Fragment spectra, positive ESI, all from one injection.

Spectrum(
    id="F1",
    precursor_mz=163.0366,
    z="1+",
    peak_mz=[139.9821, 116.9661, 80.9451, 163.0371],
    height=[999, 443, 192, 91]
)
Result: Tentative composition C7H8NaO3+. Another ion of the same compound would help confirm this. Some main peaks are unassigned, so the spectrum may be mixed. Eluted at 49 s.

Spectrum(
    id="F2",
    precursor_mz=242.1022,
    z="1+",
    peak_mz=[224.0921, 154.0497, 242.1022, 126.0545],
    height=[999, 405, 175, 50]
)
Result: C11H16NO5+; most likely C11H15NO5 as [M+H]+. No structure assigned. (p = 0.89). Eluted at 75 s.
Peak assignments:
  m/z 126.0545 C6H8NO2+ (C5H8O3 lost)
  m/z 154.0497 C7H8NO3+ (C4H8O2 lost)
  m/z 224.0921 C11H14NO4+ (H2O lost)
  m/z 242.1022 precursor

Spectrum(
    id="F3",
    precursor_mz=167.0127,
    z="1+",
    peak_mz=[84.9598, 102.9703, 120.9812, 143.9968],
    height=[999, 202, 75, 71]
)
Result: Reads as calcium adduct ion (CaC5H7N2O2+). (p = 0.89). Eluted at 102 s.

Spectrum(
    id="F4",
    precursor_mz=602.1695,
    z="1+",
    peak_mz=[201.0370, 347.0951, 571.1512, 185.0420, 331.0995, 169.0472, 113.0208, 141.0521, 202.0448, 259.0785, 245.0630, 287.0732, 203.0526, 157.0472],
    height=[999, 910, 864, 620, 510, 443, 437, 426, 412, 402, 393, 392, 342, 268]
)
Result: C23H33NNaO16+; most likely C23H33NO16 as [M+Na]+. No structure assigned. Another ion of the same compound would help confirm this. (p = 0.89). Eluted at 124 s.
Peak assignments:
  m/z 113.0208 C3H6NaO3+
  m/z 141.0521 C5H10NaO3+
  m/z 157.0472 C5H10NaO4+
  m/z 169.0472 C6H10NaO4+
  m/z 185.0420 C6H10NaO5+
  m/z 201.0370 C6H10NaO6+
  m/z 203.0526 C6H12NaO6+
  m/z 245.0630 C8H14NaO7+
  m/z 259.0785 C9H16NaO7+
  m/z 287.0732 C10H16NaO8+
  m/z 331.0995 C12H20NaO9+
  m/z 347.0951 C12H20NaO10+
  m/z 571.1512 C22H30NNaO15+•

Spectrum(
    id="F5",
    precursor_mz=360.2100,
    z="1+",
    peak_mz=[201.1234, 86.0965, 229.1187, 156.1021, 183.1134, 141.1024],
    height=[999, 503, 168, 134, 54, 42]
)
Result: By mass alone: 156.1021 C8H14NO2+, 86.0965 C5H12N+. Commonly read as 86.0965 (leucine or isoleucine immonium), though other structures fit. No confident formula. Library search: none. Eluted at 133 s.

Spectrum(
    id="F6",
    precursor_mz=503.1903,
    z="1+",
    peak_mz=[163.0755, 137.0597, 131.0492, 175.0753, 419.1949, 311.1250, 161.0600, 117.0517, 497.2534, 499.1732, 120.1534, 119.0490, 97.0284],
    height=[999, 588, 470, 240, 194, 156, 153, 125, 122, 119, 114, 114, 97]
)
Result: The ion is C26H31O10+. (p = 0.96). Eluted at 133 s.
Structure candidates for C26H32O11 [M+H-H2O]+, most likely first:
  Matairesinoside, COc1cc(CC2COC(=O)C2Cc2ccc(OC3OC(CO)C(O)C(O)C3O)c(OC)c2)ccc1O: 0.30
  none of these: 0.70
Peak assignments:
  m/z 97.0284 C5H5O2+
  m/z 119.0490 C8H7O+
  m/z 131.0492 C9H7O+
  m/z 137.0597 C8H9O2+
  m/z 161.0600 C10H9O2+
  m/z 163.0755 C10H11O2+
  m/z 175.0753 C11H11O2+

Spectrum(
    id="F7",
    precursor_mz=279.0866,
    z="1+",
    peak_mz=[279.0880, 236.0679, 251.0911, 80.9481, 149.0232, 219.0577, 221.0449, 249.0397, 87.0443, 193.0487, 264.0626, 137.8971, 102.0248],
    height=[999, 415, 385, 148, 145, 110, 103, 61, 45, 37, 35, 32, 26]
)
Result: Tentative composition C14H15O6+. (p = 0.79). Eluted at 173 s.
Structure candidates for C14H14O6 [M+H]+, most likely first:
  5-formyl-4,7,8-trimethoxy-3-methylcoumarin, COc1cc(C=O)c2c(OC)c(C)c(=O)oc2c1OC: 0.25
  none of these: 0.75
Peak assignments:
  m/z 87.0443 C4H7O2+ (C10H8O4 lost)
  m/z 149.0232 C8H5O3+ (C6H10O3 lost)
  m/z 193.0487 C10H9O4+ (C4H6O2 lost)
  m/z 221.0449 C11H9O5+ (C3H6O lost)
  m/z 236.0679 C12H12O5+•
  m/z 249.0397 C12H9O6+ (C2H6 lost)
  m/z 251.0911 C13H15O5+ (CO lost)
  m/z 279.0880 precursor

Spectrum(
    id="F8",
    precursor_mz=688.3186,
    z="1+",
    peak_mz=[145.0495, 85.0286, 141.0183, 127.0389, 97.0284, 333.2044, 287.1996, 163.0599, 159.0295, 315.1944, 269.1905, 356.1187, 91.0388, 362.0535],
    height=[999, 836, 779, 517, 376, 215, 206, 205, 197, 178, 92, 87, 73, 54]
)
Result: C32H50NO15+; most likely C32H46O15 as [M+NH4]+. No structure assigned. (p = 0.79). Eluted at 183 s.
Peak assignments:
  m/z 85.0286 C4H5O2+
  m/z 91.0388 C3H7O3+
  m/z 97.0284 C5H5O2+
  m/z 127.0389 C6H7O3+
  m/z 141.0183 C6H5O4+
  m/z 145.0495 C6H9O4+
  m/z 159.0295 C6H7O5+
  m/z 163.0599 C6H11O5+
  m/z 269.1905 C19H25O+
  m/z 287.1996 C19H27O2+
  m/z 315.1944 C20H27O3+
  m/z 356.1187 C12H22NO11+

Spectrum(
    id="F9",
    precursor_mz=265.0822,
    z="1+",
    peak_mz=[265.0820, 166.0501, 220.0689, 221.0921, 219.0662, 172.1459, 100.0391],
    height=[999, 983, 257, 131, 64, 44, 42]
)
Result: C12H13N2O5+; most likely C12H12N2O5 as [M+H]+. No structure assigned. (p = 0.81). Eluted at 195 s.
Peak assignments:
  m/z 100.0391 C4H6NO2+ (C8H7NO3 lost)
  m/z 166.0501 C8H8NO3+ (C4H5NO2 lost)
  m/z 221.0921 C11H13N2O3+ (CO2 lost)
  m/z 265.0820 precursor

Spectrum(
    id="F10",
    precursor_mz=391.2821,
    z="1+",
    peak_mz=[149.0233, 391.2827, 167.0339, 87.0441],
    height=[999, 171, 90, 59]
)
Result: Tentative composition C22H40NaO4+. Eluted at 357 s.

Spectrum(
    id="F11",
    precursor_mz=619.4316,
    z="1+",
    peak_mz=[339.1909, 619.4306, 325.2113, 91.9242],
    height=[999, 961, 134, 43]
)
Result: Candidate ion formulas, none certain: C35H59N2O7+, score 0.26. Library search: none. Eluted at 384 s.

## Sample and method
Sample origin: Zea mays
Instrument: Q-Exactive
Preparation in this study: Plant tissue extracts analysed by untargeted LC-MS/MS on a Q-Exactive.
Time: time point T2
Material: root
Treatment: uninoculated control
Title: Corn Time Laps II
